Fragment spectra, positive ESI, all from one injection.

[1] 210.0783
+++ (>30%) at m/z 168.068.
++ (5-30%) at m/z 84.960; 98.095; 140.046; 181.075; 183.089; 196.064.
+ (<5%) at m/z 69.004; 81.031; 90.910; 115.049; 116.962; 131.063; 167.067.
[M+H]+ of C7H15NO4S, probably 3[N-Morpholino]propane sulfonic acid, O=S(=O)(O)CCCN1CCOCC1. Class: Oxazinanes. This scan alone may not settle the call. Eluted at 0.6 min.
Assigned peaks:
  168.068 C5H14NO3S+ (C2H2O lost)
  196.064 C6H14NO4S+ (CH2 lost)
Ranked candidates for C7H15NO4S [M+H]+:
  3[N-Morpholino]propane sulfonic acid, O=S(=O)(O)CCCN1CCOCC1 (90%)
  not listed (10%)

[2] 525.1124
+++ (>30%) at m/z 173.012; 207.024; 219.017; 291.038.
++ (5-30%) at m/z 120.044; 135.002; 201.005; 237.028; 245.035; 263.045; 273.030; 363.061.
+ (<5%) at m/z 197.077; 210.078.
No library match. No confident formula. Losses from the precursor: C6H10O5 to 363.061, C12H20O10 to 201.005. Eluted at 0.7 min.

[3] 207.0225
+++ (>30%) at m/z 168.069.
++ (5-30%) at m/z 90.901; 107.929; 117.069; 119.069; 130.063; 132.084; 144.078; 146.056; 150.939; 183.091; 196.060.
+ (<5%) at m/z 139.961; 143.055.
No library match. No confident formula. Eluted at 0.8 min.

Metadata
Source: Pseudomonas aeruginosa
Instrument: impact
Study design: Pseudomonas aeruginosa PAO1 was grown statically for 72 h in synthetic cystic fibrosis sputum medium (SCFM1) with or without 0.5% porcine gastric mucin. The study asks how mucin changes secondary metabolite production, including siderophores. Uninoculated medium controls and standard mixes were also run.
Sample metadata: time: 72 h; strain: PAO1; medium: SCFM1 with 0.5% porcine gastric mucin
Title: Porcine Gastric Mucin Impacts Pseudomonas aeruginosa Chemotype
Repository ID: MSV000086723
